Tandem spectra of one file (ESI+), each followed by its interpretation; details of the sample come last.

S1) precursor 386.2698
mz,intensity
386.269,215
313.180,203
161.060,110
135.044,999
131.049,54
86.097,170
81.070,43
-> [M+H]+ of C24H35NO3; a weak lead is CC(C)CNC(=O)C=CCCCCCCCCC=Cc1ccc2c(c1)OCO2 or something close to it. Class: Benzodioxoles. (p = 0.53). Retention 7.9 min.
Candidates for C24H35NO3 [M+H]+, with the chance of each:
  CC(C)CNC(=O)C=CCCCCCCCCC=Cc1ccc2c(c1)OCO2: 0.39
  none of these: 0.61
Annotated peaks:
  386.269: C24H36NO3+ precursor
  313.180: C20H25O3+
  161.060: C10H9O2+
  135.044: C8H7O2+
  131.049: C9H7O+
  86.097: C5H12N+
  81.070: C6H9+

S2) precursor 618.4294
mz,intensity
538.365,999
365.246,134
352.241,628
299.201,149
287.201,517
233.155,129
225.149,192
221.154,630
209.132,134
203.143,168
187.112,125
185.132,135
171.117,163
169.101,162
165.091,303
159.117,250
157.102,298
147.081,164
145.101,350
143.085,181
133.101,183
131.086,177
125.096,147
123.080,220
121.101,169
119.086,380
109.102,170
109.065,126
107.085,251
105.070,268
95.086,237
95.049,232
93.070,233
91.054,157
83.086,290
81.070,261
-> Small ions: 171.117 C13H15+, 169.101 C13H13+, 159.117 C12H15+, 157.102 C12H13+, 145.101 C11H13+, 143.085 C11H11+, 131.086 C10H11+, 125.096 C8H13O+, 123.080 C8H11O+, 119.086 C9H11+, 109.102 C8H13+, 109.065 C7H9O+, 107.085 C8H11+, 105.070 C8H9+, 95.086 C7H11+, 95.049 C6H7O+, 93.070 C7H9+, 91.054 C7H7+, 83.086 C6H11+, 81.070 C6H9+. Possible markers: 91.054 (benzyl or tropylium). Formula candidates: C36H61NO5P+ 0.28. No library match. Retention 7.9 min.

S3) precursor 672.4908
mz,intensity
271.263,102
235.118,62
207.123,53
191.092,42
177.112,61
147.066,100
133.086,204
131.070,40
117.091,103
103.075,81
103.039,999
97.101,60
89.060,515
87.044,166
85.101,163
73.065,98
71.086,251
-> [M+NH4]+ of C33H66O12; a weak lead is CCCCCCCCCCCCCOCCOCCOCCOCCOCCOCCOCCOCCOCCOCC(=O)O or something close to it. Class: Carboxylic acids and derivatives. (p = 0.52). Retention 7.8 min.
Candidates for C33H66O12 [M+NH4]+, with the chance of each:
  CCCCCCCCCCCCCOCCOCCOCCOCCOCCOCCOCCOCCOCCOCC(=O)O: 0.42
  none of these: 0.58
Annotated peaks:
  271.263: C17H35O2+
  235.118: C10H19O6+
  207.123: C9H19O5+
  191.092: C8H15O5+
  177.112: C8H17O4+
  147.066: C6H11O4+
  131.070: C6H11O3+
  117.091: C6H13O2+
  103.075: C5H11O2+
  103.039: C4H7O3+
  97.101: C7H13+
  89.060: C4H9O2+
  87.044: C4H7O2+
  85.101: C6H13+
  73.065: C4H9O+
  71.086: C5H11+

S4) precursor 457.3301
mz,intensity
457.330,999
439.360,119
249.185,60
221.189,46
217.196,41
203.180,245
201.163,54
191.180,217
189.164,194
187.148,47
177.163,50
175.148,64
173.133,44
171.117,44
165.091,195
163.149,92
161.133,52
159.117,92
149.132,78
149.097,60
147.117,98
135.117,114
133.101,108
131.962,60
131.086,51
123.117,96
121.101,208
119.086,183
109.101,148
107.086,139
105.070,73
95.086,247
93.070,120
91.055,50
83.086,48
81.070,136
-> Small ions: 173.133 C13H17+, 171.117 C13H15+, 163.149 C12H19+, 161.133 C12H17+, 159.117 C12H15+, 149.132 C11H17+, 149.097 C10H13O+, 147.117 C11H15+, 131.086 C10H11+, 123.117 C9H15+, 119.086 C9H11+, 109.101 C8H13+, 107.086 C8H11+, 105.070 C8H9+, 95.086 C7H11+, 93.070 C7H9+, 91.055 C7H7+, 83.086 C6H11+, 81.070 C6H9+. Possible markers: 91.055 (benzyl or tropylium). Formula candidates: C27H46NaO4+ 0.09. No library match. Retention 8.0 min.

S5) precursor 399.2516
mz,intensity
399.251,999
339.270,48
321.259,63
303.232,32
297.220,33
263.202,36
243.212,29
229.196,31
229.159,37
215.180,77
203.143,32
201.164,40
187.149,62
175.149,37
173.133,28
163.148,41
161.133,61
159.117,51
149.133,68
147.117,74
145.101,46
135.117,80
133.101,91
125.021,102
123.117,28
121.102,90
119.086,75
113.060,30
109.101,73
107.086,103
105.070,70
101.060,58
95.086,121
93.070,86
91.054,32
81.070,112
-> Best ion formula, uncertain: C18H40O7P+. Another ion of the same compound would help confirm this. (p = 0.50). Retention 8.0 min.
Annotated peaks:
  399.251: C18H40O7P+ precursor
  297.220: C14H34O4P+
  263.202: C17H27O2+
  229.196: C17H25+
  215.180: C16H23+
  203.143: C14H19O+
  201.164: C15H21+
  187.149: C14H19+
  175.149: C13H19+
  173.133: C13H17+
  163.148: C12H19+
  161.133: C12H17+
  159.117: C12H15+
  149.133: C11H17+
  147.117: C11H15+
  145.101: C11H13+
  123.117: C9H15+
  119.086: C9H11+
  113.060: C6H9O2+
  109.101: C8H13+
  107.086: C8H11+
  105.070: C8H9+
  101.060: C5H9O2+
  95.086: C7H11+
  93.070: C7H9+
  91.054: C7H7+
  81.070: C6H9+

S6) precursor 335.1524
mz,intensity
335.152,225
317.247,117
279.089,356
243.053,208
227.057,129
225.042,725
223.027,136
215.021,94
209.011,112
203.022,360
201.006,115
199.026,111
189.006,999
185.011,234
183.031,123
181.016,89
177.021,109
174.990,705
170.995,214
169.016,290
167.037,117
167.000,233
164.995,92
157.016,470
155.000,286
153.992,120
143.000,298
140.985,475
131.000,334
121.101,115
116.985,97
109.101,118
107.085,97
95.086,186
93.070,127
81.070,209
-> Probably not a sample metabolite as such: nickel adduct ion, NiC16H27N3O+. (p = 0.84). Retention 7.9 min.

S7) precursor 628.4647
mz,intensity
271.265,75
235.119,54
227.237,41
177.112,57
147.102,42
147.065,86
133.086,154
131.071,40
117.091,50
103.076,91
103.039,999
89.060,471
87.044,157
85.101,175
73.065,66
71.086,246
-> [M+NH4]+ of C31H62O11; a weak lead is CCCCCCCCCCCCCOCCOCCOCCOCCOCCOCCOCCOCCOCC(=O)O or something close to it. Class: Carboxylic acids and derivatives. (p = 0.52). Retention 7.8 min.
Candidates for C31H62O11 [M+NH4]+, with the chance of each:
  CCCCCCCCCCCCCOCCOCCOCCOCCOCCOCCOCCOCCOCC(=O)O: 0.48
  none of these: 0.52
Annotated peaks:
  235.119: C10H19O6+
  227.237: C15H31O+
  177.112: C8H17O4+
  147.102: C7H15O3+
  147.065: C6H11O4+
  131.071: C6H11O3+
  117.091: C6H13O2+
  103.076: C5H11O2+
  103.039: C4H7O3+
  89.060: C4H9O2+
  87.044: C4H7O2+
  85.101: C6H13+
  73.065: C4H9O+
  71.086: C5H11+

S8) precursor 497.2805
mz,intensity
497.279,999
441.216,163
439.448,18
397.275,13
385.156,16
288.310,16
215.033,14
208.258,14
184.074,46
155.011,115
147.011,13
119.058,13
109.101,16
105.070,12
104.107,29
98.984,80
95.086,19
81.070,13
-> Tentatively bis(2,4-ditert-butylphenyl) hydrogen phosphate, CC(C)(C)c1ccc(OP(=O)(O)Oc2ccc(C(C)(C)C)cc2C(C)(C)C)c(C(C)(C)C)c1 (C28H43O4P, [M+Na]+). Class: Organic phosphoric acids and derivatives. Another ion of the same compound would help confirm this. (p = 0.54). Retention 8.0 min.
Annotated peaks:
  497.279: C28H43NaO4P+ precursor
  441.216: C24H35NaO4P+
  385.156: C20H27NaO4P+
  109.101: C8H13+
  105.070: C8H9+
  95.086: C7H11+
  81.070: C6H9+

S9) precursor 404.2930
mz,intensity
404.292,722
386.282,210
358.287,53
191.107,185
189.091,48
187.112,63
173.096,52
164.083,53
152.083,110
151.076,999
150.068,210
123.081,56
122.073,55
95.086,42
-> Precursor loses H2O to 386.282. Formula candidates: C21H43NO4P+ 0.53; C23H38N3O3+ 0.32. The first would be C21H42NO4P as [M+H]+. Assuming C21H43NO4P+: assigned ions: 386.282 C21H41NO3P+, 187.112 C13H15O+, 173.096 C12H13O+, 123.081 C8H11O+, 95.086 C7H11+. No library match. Retention 7.8 min.

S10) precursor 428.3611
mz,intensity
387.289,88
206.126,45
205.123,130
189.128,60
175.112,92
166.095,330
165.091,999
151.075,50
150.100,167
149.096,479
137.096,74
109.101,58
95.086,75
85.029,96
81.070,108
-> Best ion formula, uncertain: C29H47O2+. What was isolated is the M+1 isotope of that ion. (p = 0.82). Retention 7.8 min.

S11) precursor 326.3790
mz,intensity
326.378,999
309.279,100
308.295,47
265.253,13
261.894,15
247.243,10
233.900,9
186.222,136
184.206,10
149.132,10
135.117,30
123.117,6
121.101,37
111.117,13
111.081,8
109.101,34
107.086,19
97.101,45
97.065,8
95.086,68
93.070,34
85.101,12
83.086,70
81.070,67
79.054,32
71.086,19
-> Best ion formula, uncertain: C22H48N+. A better scan would help confirm this. Retention 7.9 min.

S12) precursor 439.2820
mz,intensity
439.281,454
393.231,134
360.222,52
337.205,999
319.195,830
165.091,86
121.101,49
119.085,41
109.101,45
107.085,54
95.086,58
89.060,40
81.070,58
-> Small ions: 107.085 C8H11+, 95.086 C7H11+, 81.070 C6H9+. No confident formula. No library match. Retention 7.8 min.

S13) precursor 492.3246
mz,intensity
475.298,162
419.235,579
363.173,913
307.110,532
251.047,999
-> [M+NH4]+ of C28H43O4P; a weak lead is bis(2,4-ditert-butylphenyl) hydrogen phosphate, CC(C)(C)c1ccc(OP(=O)(O)Oc2ccc(C(C)(C)C)cc2C(C)(C)C)c(C(C)(C)C)c1 or something close to it. Class: Organic phosphoric acids and derivatives. (p = 0.51). Retention 8.0 min.
Candidates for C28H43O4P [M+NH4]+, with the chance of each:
  bis(2,4-ditert-butylphenyl) hydrogen phosphate, CC(C)(C)c1ccc(OP(=O)(O)Oc2ccc(C(C)(C)C)cc2C(C)(C)C)c(C(C)(C)C)c1: 0.49
  bis(2,6-ditert-butylphenyl) hydrogen phosphate, CC(C)(C)c1cccc(C(C)(C)C)c1OP(=O)(O)Oc1c(C(C)(C)C)cccc1C(C)(C)C: 0.04
  bis(3,5-ditert-butylphenyl) hydrogen phosphate, CC(C)(C)c1cc(OP(=O)(O)Oc2cc(C(C)(C)C)cc(C(C)(C)C)c2)cc(C(C)(C)C)c1: 0.03
  none of these: 0.44
Annotated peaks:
  475.298: C28H44O4P+
  419.235: C24H36O4P+
  363.173: C20H28O4P+
  307.110: C16H20O4P+
  251.047: C12H12O4P+

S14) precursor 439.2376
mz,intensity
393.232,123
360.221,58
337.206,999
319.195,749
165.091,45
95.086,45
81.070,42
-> Precursor loses CH2O2 to 393.232. Formula candidates: C21H35N4O4S+ 0.39. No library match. Retention 7.8 min.

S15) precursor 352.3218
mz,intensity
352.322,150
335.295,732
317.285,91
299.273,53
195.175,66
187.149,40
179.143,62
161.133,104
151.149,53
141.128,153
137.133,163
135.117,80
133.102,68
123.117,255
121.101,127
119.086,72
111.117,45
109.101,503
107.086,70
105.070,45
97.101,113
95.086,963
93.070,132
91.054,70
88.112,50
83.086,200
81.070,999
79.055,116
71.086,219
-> Likely formula C22H38O2 ([M+NH4]+, ion C22H42NO2+). (p = 0.77). Retention 8.0 min.
Annotated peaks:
  352.322: C22H42NO2+ precursor
  335.295: C22H39O2+
  317.285: C22H37O+
  299.273: C22H35+
  195.175: C13H23O+
  187.149: C14H19+
  179.143: C12H19O+
  161.133: C12H17+
  151.149: C11H19+
  141.128: C9H17O+
  137.133: C10H17+
  123.117: C9H15+
  119.086: C9H11+
  111.117: C8H15+
  109.101: C8H13+
  107.086: C8H11+
  105.070: C8H9+
  97.101: C7H13+
  95.086: C7H11+
  93.070: C7H9+
  91.054: C7H7+
  83.086: C6H11+
  81.070: C6H9+
  79.055: C6H7+
  71.086: C5H11+

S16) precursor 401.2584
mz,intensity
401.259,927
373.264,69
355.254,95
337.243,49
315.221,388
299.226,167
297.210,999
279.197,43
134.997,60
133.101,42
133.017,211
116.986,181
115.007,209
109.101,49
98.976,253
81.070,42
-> Formula candidates: C19H37N4O3S+ 0.27. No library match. Retention 7.9 min.

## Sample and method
The study covers: Homo sapiens, Solanum lycopersicum
Mass spectrometer: Q Exactive
Preparation in this study: Extraction in 70/30 MeOH/water, Oasis HLB SPE, resuspended with amitriptyline internal standard. UHPLC Kinetex C18 or C18 polar column, water/acetonitrile with formic acid, Q Exactive positive mode, data-dependent MS2.
Extract: 70/30 methanol/water, SPE
Method: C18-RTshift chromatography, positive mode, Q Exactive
Material: mixture of extracts
Group: mixture percent fecal 1_fecal 2_tomato_serum: 20_40_20_20
Dataset: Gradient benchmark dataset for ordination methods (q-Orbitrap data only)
